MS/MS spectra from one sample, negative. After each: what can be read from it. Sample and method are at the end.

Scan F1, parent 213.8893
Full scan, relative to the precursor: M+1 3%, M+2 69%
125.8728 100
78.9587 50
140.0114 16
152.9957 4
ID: Reads as inorganic or metal-containing ion. It comes off at 86 s. CE 35.

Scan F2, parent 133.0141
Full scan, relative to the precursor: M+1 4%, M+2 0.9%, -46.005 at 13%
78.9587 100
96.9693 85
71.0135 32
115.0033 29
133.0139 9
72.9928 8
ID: Composition C4H5O5-; not identified further. Some main peaks are unassigned, so the spectrum may be mixed. It comes off at 83 s. CE 35.

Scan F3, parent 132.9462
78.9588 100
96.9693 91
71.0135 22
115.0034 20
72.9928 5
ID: Reads as inorganic or metal-containing ion. The spectrum may be mixed. It comes off at 87 s. CE 35.

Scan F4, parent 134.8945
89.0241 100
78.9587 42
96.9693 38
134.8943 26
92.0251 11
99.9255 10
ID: Reads as inorganic or metal-containing ion. This scan alone may not settle the call. The spectrum may be mixed. It comes off at 82 s. CE 35.

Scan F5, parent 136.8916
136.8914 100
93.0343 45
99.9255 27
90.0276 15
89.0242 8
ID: Reads as inorganic or metal-containing ion. This scan alone may not settle the call. It comes off at 84 s. CE 35.

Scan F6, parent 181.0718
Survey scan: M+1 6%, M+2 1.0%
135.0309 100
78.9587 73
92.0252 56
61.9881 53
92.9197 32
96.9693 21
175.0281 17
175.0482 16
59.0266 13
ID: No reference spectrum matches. No confident formula. It comes off at 84 s. CE 35.

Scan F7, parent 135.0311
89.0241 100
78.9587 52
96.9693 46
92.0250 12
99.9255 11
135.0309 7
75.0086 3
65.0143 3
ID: Composition C5H3N4O-; not identified further. This scan alone may not settle the call. The spectrum may be mixed. It comes off at 86 s. CE 35.

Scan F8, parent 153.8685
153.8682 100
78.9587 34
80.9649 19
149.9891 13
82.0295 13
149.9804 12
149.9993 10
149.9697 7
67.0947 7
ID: Reads as inorganic or metal-containing ion. This scan alone may not settle the call. It comes off at 83 s. CE 35.

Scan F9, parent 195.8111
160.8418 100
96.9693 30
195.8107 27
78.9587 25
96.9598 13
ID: Reads as inorganic or metal-containing ion. It comes off at 85 s. CE 35.

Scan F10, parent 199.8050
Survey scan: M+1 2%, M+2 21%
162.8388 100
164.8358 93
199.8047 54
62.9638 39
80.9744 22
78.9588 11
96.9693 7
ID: Reads as inorganic or metal-containing ion. It comes off at 85 s. CE 35.

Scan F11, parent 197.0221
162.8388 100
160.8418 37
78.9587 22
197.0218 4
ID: Reads as inorganic or metal-containing ion. The spectrum may be mixed. It comes off at 84 s. CE 35.

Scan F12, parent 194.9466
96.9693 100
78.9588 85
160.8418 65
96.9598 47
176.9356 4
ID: Reads as inorganic or metal-containing ion. It comes off at 87 s. CE 35.

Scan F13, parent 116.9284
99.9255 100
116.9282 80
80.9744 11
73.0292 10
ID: Reads as inorganic or metal-containing ion. It comes off at 87 s. CE 35.

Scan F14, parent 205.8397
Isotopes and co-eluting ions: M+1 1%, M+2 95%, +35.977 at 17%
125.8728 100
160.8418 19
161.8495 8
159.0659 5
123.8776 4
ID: Reads as inorganic or metal-containing ion. It comes off at 82 s. CE 35.

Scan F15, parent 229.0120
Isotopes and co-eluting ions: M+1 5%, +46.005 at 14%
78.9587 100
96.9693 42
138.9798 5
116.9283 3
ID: Tentatively Ribose-5-phosphate, O=CC(O)C(O)C(O)COP(=O)(O)O (C5H11O8P, [M-H]-). It comes off at 84 s. CE 35.
Peak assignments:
78.9587 O3P-
96.9693 H2O4P-
138.9798 C2H4O5P- (loss of C3H6O3)
Possible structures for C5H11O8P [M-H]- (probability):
Ribose-5-phosphate, O=CC(O)C(O)C(O)COP(=O)(O)O, p=0.58
Ribose 5-phosphate, O=P(O)(O)OCC1OC(O)C(O)C1O, p=0.08
other, p=0.34

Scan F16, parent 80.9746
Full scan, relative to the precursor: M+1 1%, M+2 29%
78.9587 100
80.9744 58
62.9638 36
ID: Composition H2O3P-; not identified further. May be an in-source fragment. It comes off at 83 s. CE 35.

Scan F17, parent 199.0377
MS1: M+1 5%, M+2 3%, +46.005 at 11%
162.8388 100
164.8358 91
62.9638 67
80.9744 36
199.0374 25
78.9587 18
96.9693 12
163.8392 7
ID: Ion C5H12O6P-, likely [M-H]- of C5H13O6P; structure open. Some main peaks are unassigned, so the spectrum may be mixed. It comes off at 83 s. CE 35.

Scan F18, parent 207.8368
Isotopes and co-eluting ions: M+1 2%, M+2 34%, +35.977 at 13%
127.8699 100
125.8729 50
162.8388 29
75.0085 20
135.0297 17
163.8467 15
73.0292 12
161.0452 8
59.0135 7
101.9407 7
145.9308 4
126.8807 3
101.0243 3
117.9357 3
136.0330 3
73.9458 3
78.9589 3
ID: Reads as inorganic or metal-containing ion. It comes off at 86 s. CE 35.

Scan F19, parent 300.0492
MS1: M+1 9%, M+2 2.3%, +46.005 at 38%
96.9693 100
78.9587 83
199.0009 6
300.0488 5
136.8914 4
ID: Tentatively N-Acetyl-D-Glucosamine 6-Phosphate, CC(=O)NC1C(O)OC(COP(=O)(O)O)C(O)C1O (C8H16NO9P, [M-H]-). It comes off at 82 s. CE 35.
Peak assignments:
78.9587 O3P-
96.9693 H2O4P-
199.0009 C4H8O7P-
300.0488 C8H15NO9P- precursor
Possible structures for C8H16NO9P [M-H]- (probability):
N-Acetyl-D-Glucosamine 6-Phosphate, CC(=O)NC1C(O)OC(COP(=O)(O)O)C(O)C1O, p=0.61
CC(=O)NC(C=O)C(O)C(O)C(O)COP(=O)(O)O, p=0.07
other, p=0.32

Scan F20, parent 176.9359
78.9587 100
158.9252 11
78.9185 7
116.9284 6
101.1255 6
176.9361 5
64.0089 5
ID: Reads as inorganic or metal-containing ion. This scan alone may not settle the call. It comes off at 85 s. CE 35.

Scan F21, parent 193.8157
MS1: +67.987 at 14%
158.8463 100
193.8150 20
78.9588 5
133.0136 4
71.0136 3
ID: Reads as inorganic or metal-containing ion. It comes off at 82 s. CE 35.

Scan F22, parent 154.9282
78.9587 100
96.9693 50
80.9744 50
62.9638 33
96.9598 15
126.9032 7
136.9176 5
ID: Reads as inorganic or metal-containing ion. The spectrum may be mixed. It comes off at 86 s. CE 35.

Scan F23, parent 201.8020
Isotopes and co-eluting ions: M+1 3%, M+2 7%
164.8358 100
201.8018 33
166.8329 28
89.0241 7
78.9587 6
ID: Reads as inorganic or metal-containing ion. It comes off at 85 s. CE 35.

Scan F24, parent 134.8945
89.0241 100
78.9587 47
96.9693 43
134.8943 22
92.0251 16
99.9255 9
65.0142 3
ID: Reads as inorganic or metal-containing ion. This scan alone may not settle the call. The spectrum may be mixed. It comes off at 87 s. CE 35.

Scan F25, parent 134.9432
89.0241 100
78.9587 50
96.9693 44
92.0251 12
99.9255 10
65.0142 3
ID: Reads as inorganic or metal-containing ion. This scan alone may not settle the call. The spectrum may be mixed. It comes off at 84 s. CE 35.

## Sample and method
Organism or sample type: Homo sapiens
Mass spectrometer: Thermo Fusion Tribrid Orbitrap
Sample metadata: treatment: none (non-IBD control); clinical group: non-IBD control; material: colon biopsy; sample source: Biopsy; chromatography: Reversed phase; ACQUITY UPLC CSH C18 (100 x 1 mm, 1.7 um); factor: Control
Title: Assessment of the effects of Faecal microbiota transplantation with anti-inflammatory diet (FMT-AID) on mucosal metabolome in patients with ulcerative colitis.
